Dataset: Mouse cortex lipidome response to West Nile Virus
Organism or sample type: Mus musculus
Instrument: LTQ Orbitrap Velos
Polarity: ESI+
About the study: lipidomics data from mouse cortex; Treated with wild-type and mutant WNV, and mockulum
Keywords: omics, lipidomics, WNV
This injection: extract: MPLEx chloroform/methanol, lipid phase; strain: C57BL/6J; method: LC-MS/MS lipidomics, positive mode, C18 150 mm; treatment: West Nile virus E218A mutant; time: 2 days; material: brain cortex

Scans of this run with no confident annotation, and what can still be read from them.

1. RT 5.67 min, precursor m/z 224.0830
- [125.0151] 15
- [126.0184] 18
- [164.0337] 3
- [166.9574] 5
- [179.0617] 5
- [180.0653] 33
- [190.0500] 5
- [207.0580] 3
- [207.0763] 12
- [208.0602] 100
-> Tentative composition C12H15ClNO+. Some main peaks are unassigned, so the spectrum may be mixed.

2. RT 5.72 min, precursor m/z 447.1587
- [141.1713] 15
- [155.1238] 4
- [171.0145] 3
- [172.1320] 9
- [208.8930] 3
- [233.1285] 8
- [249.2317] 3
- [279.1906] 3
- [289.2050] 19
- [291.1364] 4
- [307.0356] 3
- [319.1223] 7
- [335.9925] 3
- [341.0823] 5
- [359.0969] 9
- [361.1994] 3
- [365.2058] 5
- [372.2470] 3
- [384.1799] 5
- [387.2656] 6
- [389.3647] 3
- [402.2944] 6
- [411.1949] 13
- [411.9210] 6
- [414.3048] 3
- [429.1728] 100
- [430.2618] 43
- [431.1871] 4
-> Tentative composition C24H29Cl2N2O2+. Another ion of the same compound would help confirm this. Some main peaks are unassigned, so the spectrum may be mixed.

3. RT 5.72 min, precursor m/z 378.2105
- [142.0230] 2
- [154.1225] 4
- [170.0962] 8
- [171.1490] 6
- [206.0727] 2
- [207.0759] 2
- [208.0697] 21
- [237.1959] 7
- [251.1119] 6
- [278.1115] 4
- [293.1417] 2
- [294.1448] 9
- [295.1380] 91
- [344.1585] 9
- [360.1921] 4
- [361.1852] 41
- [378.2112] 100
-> Tentative composition C21H31ClN3O+. The selected precursor is its M+2 isotope peak.

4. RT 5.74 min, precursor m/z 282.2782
- [95.0855] 30 <C7H11+>
- [97.0648] 13 <C6H9O+>
- [97.1011] 47 <C7H13+>
- [100.0756] 22 <C5H10NO+>
- [107.0854] 13 <C8H11+>
- [109.1011] 27 <C8H13+>
- [111.0803] 19 <C7H11O+>
- [111.1168] 32 <C8H15+>
- [114.0912] 35 <C6H12NO+>
- [121.1010] 29 <C9H13+>
- [123.1167] 14 <C9H15+>
- [125.0959] 18 <C8H13O+>
- [128.1068] 25 <C7H14NO+>
- [135.1166] 38 <C10H15+>
- [137.1323] 10 <C10H17+>
- [139.1114] 15 <C9H15O+>
- [142.1225] 15 <C8H16NO+>
- [149.1323] 33 <C11H17+>
- [153.1270] 11 <C10H17O+>
- [156.1381] 10 <C9H18NO+>
- [163.1478] 19
- [170.1540] 8 <C10H20NO+>
- [177.1635] 14
- [191.1793] 12
- [247.2416] 67 <C18H31+ loss of H2O + NH3>
- [250.1780] 9
- [265.2521] 46 <C18H33O+ loss of NH3>
- [282.2788] 100 <precursor>
-> Tentatively the lipid FA 18:1 amide (C18H35NO, [M+H]+).

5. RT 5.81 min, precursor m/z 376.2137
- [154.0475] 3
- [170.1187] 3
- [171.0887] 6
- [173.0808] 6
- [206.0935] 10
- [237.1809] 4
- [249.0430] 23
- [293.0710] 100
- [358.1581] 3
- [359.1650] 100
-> Tentative composition C21H31ClN3O+. This scan alone may not settle the call. Some main peaks are unassigned, so the spectrum may be mixed.

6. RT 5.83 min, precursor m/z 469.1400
- [102.0913] 61 <C5H12NO+>
- [168.1380] 40 <C10H18NO+>
- [231.8676] 7
- [246.0650] 100 <C12H14ClNNaO+>
- [247.0997] 16
- [254.1237] 8
- [259.0986] 10
- [277.1095] 62
- [334.2314] 11
- [336.2500] 10
- [400.2536] 7
- [403.6527] 8
- [422.2563] 8
-> [2M+Na]+ of C12H14ClNO; best candidate, uncertain: Norketamine, NC1(c2ccccc2Cl)CCCCC1=O. Another ion of the same compound would help confirm this.

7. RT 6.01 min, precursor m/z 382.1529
- [109.0908] 2
- [161.0266] 2
- [174.0780] 2
- [182.1029] 4 <C7H12N5O+>
- [187.1337] 3
- [193.0699] 3
- [221.1482] 2
- [223.9919] 3
- [225.0827] 10
- [226.0775] 6
- [234.1285] 2
- [250.1288] 100 <C11H16N5O2+>
- [278.1768] 3
- [297.1264] 10 <C14H21N2O3S+ loss of C2H3N3O>
- [299.1005] 3
- [308.2989] 4
- [317.2630] 3
- [322.2321] 3
- [323.3497] 6
- [335.2715] 3
- [337.1106] 2
- [338.0685] 5
- [351.3056] 7
- [355.2265] 3
- [364.2033] 23
- [365.1441] 11
- [367.1304] 2
- [372.7556] 2
-> Likely CSc1nc(NCC=C(C)C)c2ncn(C3OC(CO)C(O)C3O)c2n1 (C16H23N5O4S, [M+H]+). This scan alone may not settle the call.
Candidates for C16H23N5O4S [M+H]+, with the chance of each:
- CSc1nc(NCC=C(C)C)c2ncn(C3OC(CO)C(O)C3O)c2n1 70%
- something else 30%

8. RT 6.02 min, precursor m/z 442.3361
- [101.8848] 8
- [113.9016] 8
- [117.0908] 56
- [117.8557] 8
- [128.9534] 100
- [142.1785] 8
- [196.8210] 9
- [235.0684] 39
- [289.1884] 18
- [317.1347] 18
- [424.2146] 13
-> Tentative composition C21H48NO8+. This scan alone may not settle the call.
